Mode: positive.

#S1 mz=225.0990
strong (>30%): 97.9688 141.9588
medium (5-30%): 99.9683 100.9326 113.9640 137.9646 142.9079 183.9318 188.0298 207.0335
Reads as inorganic or metal-containing ion. It comes off at 538 s.

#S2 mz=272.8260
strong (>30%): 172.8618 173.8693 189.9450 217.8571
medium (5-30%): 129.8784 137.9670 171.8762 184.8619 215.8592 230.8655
Reads as inorganic or metal-containing ion. It comes off at 540 s.

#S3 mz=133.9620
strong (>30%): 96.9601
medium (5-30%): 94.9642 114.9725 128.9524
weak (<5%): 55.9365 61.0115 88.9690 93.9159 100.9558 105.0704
Reads as inorganic or metal-containing ion. It comes off at 539 s.

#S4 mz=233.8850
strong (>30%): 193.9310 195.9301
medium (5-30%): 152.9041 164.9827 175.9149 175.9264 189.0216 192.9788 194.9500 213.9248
Reads as inorganic or metal-containing ion. It comes off at 537 s.

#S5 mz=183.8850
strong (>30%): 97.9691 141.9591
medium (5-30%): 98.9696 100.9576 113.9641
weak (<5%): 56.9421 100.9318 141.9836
Reads as inorganic or metal-containing ion. It comes off at 538 s.

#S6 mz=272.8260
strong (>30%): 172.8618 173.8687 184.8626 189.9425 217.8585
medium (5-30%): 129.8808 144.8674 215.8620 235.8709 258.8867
Reads as inorganic or metal-containing ion. It comes off at 538 s.

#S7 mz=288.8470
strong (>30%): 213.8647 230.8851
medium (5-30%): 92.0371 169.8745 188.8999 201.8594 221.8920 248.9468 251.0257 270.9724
Reads as inorganic or metal-containing ion. It comes off at 533 s.

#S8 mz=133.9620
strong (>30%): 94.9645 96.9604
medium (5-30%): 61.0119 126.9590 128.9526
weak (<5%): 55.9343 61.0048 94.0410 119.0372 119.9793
Reads as inorganic or metal-containing ion. It comes off at 540 s.

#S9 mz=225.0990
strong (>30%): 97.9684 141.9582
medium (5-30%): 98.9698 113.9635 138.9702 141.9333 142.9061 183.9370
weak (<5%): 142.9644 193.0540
Reads as inorganic or metal-containing ion. It comes off at 537 s.

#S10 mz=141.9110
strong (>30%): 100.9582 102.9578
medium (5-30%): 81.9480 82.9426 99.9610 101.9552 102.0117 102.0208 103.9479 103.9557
Reads as inorganic or metal-containing ion. It comes off at 538 s.

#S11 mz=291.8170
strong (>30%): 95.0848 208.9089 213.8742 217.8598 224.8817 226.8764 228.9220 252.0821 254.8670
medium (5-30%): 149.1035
Reads as inorganic or metal-containing ion. It comes off at 539 s.

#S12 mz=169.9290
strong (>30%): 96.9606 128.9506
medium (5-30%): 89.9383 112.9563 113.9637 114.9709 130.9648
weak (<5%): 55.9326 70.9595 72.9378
Reads as inorganic or metal-containing ion. It comes off at 532 s.

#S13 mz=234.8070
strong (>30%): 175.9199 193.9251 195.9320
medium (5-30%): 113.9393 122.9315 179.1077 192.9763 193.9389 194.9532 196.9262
Reads as inorganic or metal-containing ion. It comes off at 533 s.

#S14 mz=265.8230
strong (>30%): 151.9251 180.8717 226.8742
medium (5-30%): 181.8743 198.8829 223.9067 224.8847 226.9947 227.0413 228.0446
Reads as inorganic or metal-containing ion. It comes off at 537 s.

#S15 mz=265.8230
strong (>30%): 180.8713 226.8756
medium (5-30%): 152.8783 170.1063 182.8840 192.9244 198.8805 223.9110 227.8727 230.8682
Reads as inorganic or metal-containing ion. It comes off at 534 s.

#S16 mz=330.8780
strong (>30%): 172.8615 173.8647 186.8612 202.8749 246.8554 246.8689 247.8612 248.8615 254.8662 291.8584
Reads as inorganic or metal-containing ion. It comes off at 540 s.

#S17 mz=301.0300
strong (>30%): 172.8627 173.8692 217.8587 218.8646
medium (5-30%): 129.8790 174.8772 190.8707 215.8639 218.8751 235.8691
Reads as inorganic or metal-containing ion. It comes off at 534 s.

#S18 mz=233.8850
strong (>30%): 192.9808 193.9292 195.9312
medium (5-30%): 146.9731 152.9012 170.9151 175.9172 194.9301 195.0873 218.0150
Reads as inorganic or metal-containing ion. It comes off at 534 s.

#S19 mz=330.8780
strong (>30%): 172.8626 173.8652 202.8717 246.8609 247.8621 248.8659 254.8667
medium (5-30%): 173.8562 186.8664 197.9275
Reads as inorganic or metal-containing ion. It comes off at 539 s.

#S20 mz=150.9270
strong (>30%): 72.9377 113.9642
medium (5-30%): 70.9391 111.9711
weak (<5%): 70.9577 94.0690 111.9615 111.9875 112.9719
Reads as inorganic or metal-containing ion. It comes off at 533 s.

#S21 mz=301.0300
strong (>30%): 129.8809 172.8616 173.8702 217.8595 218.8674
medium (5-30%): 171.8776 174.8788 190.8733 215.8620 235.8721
Reads as inorganic or metal-containing ion. It comes off at 536 s.

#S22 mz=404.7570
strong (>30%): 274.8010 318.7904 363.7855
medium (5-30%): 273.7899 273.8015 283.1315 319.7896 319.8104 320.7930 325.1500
Reads as inorganic or metal-containing ion. It comes off at 533 s.

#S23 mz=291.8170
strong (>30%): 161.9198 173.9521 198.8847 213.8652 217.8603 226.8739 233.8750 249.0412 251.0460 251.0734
Reads as inorganic or metal-containing ion. It comes off at 538 s.

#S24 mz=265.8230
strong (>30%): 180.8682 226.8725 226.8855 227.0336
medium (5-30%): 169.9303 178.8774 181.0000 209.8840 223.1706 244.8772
Reads as inorganic or metal-containing ion. It comes off at 535 s.

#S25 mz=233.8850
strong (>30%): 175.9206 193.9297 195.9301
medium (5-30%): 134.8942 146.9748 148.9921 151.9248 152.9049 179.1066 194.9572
Reads as inorganic or metal-containing ion. It comes off at 535 s.

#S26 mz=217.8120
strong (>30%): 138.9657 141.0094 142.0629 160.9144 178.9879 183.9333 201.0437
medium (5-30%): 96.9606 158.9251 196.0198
Formula: undetermined. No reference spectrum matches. It comes off at 536 s.

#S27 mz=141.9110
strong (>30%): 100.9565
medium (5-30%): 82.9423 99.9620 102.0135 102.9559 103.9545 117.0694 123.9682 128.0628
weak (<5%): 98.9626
Reads as inorganic or metal-containing ion. It comes off at 540 s.

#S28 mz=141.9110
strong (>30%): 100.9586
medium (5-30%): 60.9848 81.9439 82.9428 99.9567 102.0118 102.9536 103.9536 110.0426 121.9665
Reads as inorganic or metal-containing ion. It comes off at 539 s.

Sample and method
Organism or sample type: Lecanicillium psalliotae
Acquired on: Xevo TQ MS
Study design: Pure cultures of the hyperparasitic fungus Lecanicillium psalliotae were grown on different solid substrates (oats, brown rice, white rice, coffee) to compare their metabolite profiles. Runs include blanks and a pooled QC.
Medium: brown rice
Strain: H35
Project: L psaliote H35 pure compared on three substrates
